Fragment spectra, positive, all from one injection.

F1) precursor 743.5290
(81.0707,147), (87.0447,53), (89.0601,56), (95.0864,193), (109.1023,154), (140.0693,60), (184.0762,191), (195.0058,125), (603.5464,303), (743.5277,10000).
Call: Fragments with one fitting formula: 95.0864 C7H11+, 89.0601 C4H9O2+, 87.0447 C4H7O2+, 81.0707 C6H9+. Possible markers: 89.0601 (polyethylene glycol unit). tR 5.0 min.

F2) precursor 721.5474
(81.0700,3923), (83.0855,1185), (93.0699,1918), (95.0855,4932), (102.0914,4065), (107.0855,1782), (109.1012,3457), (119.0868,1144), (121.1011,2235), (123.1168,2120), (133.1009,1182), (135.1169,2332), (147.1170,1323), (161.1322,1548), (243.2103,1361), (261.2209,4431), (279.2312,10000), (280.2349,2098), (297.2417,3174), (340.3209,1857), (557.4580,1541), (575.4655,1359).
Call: Tentative formulas, best first: C38H78N2O8P+ 0.15. Fragments with one fitting formula: 161.1322 C12H17+, 147.1170 C11H15+, 135.1169 C10H15+, 133.1009 C10H13+, 123.1168 C9H15+, 121.1011 C9H13+, 109.1012 C8H13+, 107.0855 C8H11+, 95.0855 C7H11+, 93.0699 C7H9+, 83.0855 C6H11+, 81.0700 C6H9+. tR 5.0 min.

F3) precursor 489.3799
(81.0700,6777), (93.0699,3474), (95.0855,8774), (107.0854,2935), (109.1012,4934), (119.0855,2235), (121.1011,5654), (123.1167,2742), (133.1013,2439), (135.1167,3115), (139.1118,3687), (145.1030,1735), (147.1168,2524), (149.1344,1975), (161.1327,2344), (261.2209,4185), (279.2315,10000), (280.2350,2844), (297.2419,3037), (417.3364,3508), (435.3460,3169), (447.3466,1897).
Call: Tentative formulas, best first: C27H53O7+ 0.36. Neutral losses: 3 H2O to 435.3460. Fragments with one fitting formula: 161.1327 C12H17+, 147.1168 C11H15+, 135.1167 C10H15+, 133.1013 C10H13+, 123.1167 C9H15+, 121.1011 C9H13+, 119.0855 C9H11+, 109.1012 C8H13+, 107.0854 C8H11+, 95.0855 C7H11+, 93.0699 C7H9+, 81.0700 C6H9+. tR 5.0 min.

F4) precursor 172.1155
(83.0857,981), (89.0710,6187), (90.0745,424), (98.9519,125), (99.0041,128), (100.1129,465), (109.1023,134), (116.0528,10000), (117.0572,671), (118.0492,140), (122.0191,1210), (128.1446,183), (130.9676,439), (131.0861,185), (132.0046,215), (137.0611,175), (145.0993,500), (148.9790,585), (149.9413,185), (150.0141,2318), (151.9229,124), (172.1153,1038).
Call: Tentative composition C9H18NS+. (p = 0.65). tR 5.0 min.
Peak assignments: m/z 83.0857 C6H11+ (C3H7NS lost); m/z 100.1129 C6H14N+ (C3H4S lost); m/z 116.0528 C5H10NS+ (C4H8 lost); m/z 172.1153 precursor

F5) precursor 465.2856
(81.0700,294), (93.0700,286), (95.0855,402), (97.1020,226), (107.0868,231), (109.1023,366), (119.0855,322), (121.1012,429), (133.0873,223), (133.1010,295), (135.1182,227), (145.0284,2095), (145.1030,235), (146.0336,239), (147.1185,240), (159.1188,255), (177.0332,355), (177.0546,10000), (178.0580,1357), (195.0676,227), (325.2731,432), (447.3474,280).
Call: Likely formula C26H40O7 ([M+H]+, ion C26H41O7+). (p = 0.79). tR 5.0 min.
Peak assignments: m/z 95.0855 C7H11+; m/z 121.1012 C9H13+; m/z 145.0284 C9H5O2+; m/z 177.0546 C10H9O3+; m/z 325.2731 C20H37O3+

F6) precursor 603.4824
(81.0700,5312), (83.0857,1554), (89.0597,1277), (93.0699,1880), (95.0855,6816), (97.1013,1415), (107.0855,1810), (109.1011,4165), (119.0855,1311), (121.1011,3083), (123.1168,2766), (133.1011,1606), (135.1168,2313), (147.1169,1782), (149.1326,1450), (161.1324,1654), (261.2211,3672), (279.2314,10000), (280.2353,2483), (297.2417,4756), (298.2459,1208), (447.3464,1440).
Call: Likely formula C34H66O8 ([M+H]+, ion C34H67O8+). Class: Fatty Acyls. (p = 0.87). tR 5.1 min.
Peak assignments: m/z 81.0700 C6H9+; m/z 83.0857 C6H11+; m/z 93.0699 C7H9+; m/z 95.0855 C7H11+; m/z 97.1013 C7H13+; m/z 107.0855 C8H11+; m/z 109.1011 C8H13+; m/z 119.0855 C9H11+; m/z 121.1011 C9H13+; m/z 123.1168 C9H15+; m/z 133.1011 C10H13+; m/z 135.1168 C10H15+; m/z 147.1169 C11H15+; m/z 149.1326 C11H17+; m/z 161.1324 C12H17+; m/z 261.2211 C18H29O+; m/z 279.2314 C18H31O2+; m/z 297.2417 C18H33O3+

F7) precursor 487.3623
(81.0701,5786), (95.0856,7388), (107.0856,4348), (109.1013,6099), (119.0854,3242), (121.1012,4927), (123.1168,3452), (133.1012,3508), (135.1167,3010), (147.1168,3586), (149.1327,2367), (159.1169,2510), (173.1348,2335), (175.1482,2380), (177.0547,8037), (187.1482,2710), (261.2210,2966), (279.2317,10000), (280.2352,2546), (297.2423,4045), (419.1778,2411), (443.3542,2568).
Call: Fragments with one fitting formula: 159.1169 C12H15+, 149.1327 C11H17+, 147.1168 C11H15+, 135.1167 C10H15+, 133.1012 C10H13+, 123.1168 C9H15+, 121.1012 C9H13+, 119.0854 C9H11+, 109.1013 C8H13+, 107.0856 C8H11+, 95.0856 C7H11+, 81.0701 C6H9+. tR 5.1 min.

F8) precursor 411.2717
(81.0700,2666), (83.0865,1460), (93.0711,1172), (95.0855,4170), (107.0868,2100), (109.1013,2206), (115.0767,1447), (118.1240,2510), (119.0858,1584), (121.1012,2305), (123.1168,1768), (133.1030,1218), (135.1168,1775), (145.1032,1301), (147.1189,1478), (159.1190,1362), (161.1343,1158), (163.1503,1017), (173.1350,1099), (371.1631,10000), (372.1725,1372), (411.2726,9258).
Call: Fragments with one fitting formula: 135.1168 C10H15+, 123.1168 C9H15+, 121.1012 C9H13+, 119.0858 C9H11+, 109.1013 C8H13+, 95.0855 C7H11+, 83.0865 C6H11+, 81.0700 C6H9+. tR 5.1 min.

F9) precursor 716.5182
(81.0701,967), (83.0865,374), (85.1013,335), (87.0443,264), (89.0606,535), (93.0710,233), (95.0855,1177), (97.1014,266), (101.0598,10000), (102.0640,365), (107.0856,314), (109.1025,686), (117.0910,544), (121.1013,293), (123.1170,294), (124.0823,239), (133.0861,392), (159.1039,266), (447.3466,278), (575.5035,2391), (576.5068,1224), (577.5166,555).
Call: Composition C39H75NO8P+; not identified further. Class: Glycerophospholipids. This scan alone may not settle the call. (p = 0.92). tR 5.2 min.
Peak assignments: m/z 81.0701 C6H9+; m/z 95.0855 C7H11+; m/z 101.0598 C5H9O2+; m/z 117.0910 C6H13O2+; m/z 575.5035 C37H67O4+; m/z 577.5166 C37H69O4+

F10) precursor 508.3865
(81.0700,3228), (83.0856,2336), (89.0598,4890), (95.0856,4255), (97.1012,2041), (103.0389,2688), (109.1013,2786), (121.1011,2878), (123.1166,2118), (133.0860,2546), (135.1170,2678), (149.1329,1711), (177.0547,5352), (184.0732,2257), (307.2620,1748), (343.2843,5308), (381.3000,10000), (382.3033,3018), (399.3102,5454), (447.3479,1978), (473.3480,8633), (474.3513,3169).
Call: Tentative formulas, best first: C26H54NO8+ 0.11. Neutral losses: H2O + NH3 to 473.3480. Fragments with one fitting formula: 149.1329 C11H17+, 135.1170 C10H15+, 123.1166 C9H15+, 121.1011 C9H13+, 109.1013 C8H13+, 103.0389 C4H7O3+, 97.1012 C7H13+, 95.0856 C7H11+, 89.0598 C4H9O2+, 83.0856 C6H11+, 81.0700 C6H9+. Possible markers: 89.0598 (polyethylene glycol unit). tR 5.2 min.

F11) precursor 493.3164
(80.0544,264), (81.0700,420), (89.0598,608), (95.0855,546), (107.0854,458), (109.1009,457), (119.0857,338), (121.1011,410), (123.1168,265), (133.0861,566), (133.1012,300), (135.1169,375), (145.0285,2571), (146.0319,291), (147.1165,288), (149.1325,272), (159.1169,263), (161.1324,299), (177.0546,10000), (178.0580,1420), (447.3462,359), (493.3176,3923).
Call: Tentative formulas, best first: C28H45O7+ 0.49. Fragments with one fitting formula: 95.0855 C7H11+, 89.0598 C4H9O2+. tR 5.2 min.

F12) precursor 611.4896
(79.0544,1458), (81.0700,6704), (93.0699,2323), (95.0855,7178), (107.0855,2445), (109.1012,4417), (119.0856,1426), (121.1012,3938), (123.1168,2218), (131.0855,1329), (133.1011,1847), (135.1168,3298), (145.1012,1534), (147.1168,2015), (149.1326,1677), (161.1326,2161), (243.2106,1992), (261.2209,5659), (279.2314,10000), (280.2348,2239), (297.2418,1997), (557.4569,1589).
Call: Tentative formulas, best first: C36H67O7+ 0.56. Top candidate: [M+H]+ of C36H66O7. Under C36H67O7+: fragments: 557.4569 C36H61O4+, 297.2418 C18H33O3+, 279.2314 C18H31O2+, 261.2209 C18H29O+, 243.2106 C18H27+, 161.1326 C12H17+, 149.1326 C11H17+, 147.1168 C11H15+, 145.1012 C11H13+, 135.1168 C10H15+, 133.1011 C10H13+, 131.0855 C10H11+, 123.1168 C9H15+, 121.1012 C9H13+, 119.0856 C9H11+, 109.1012 C8H13+, 107.0855 C8H11+, 95.0855 C7H11+, 93.0699 C7H9+, 81.0700 C6H9+, 79.0544 C6H7+. Neutral losses: 3 H2O to 557.4569. tR 5.2 min.

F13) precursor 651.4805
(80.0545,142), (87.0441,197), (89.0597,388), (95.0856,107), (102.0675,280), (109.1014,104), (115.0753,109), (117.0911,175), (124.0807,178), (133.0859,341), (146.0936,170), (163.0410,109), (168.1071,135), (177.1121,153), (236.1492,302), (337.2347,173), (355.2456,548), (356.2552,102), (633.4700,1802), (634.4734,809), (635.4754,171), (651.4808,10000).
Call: Tentative formulas, best first: C33H67N2O10+ 0.26. Neutral losses: H2O to 633.4700. Fragments with one fitting formula: 109.1014 C8H13+, 95.0856 C7H11+, 89.0597 C4H9O2+, 87.0441 C4H7O2+. Possible markers: 89.0597 (polyethylene glycol unit). tR 5.2 min.

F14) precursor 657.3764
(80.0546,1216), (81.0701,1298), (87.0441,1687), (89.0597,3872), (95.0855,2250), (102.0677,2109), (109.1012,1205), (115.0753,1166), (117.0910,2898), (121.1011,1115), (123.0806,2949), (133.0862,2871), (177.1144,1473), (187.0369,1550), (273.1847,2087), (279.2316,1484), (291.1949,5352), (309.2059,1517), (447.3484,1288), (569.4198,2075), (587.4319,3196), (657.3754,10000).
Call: Likely formula C39H54O7 ([M+Na]+, ion C39H54NaO7+). This scan alone may not settle the call. (p = 0.87). tR 5.2 min.
Peak assignments: m/z 81.0701 C6H9+; m/z 87.0441 C4H7O2+; m/z 95.0855 C7H11+; m/z 109.1012 C8H13+; m/z 115.0753 C6H11O2+; m/z 117.0910 C6H13O2+; m/z 121.1011 C9H13+; m/z 123.0806 C8H11O+; m/z 187.0369 C9H8NaO3+; m/z 273.1847 C18H25O2+; m/z 279.2316 C18H31O2+; m/z 309.2059 C18H29O4+; m/z 447.3484 C28H47O4+; m/z 657.3754 precursor

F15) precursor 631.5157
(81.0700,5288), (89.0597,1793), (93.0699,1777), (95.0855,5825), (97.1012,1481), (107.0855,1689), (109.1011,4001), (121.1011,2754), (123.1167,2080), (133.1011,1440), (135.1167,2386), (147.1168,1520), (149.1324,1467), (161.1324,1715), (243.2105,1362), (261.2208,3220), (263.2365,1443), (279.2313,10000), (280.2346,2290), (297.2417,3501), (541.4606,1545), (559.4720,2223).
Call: Tentative formulas, best first: C36H71O8+ 0.44. Fragments with one fitting formula: 161.1324 C12H17+, 149.1324 C11H17+, 147.1168 C11H15+, 135.1167 C10H15+, 133.1011 C10H13+, 123.1167 C9H15+, 121.1011 C9H13+, 109.1011 C8H13+, 107.0855 C8H11+, 97.1012 C7H13+, 95.0855 C7H11+, 93.0699 C7H9+, 89.0597 C4H9O2+, 81.0700 C6H9+. Possible markers: 89.0597 (polyethylene glycol unit). tR 5.3 min.

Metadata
Sample origin: Zea mays with Bacillus subtilis
Instrument: Q-Exactive
Study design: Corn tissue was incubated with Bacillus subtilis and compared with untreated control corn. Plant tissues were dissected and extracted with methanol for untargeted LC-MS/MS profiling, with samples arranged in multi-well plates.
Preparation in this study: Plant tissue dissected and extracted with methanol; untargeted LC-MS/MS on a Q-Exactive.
Extract: methanol
Treatment: Bacillus subtilis inoculation
Material: corn plant tissue
Dataset: Corn-Bacillus Interaction V
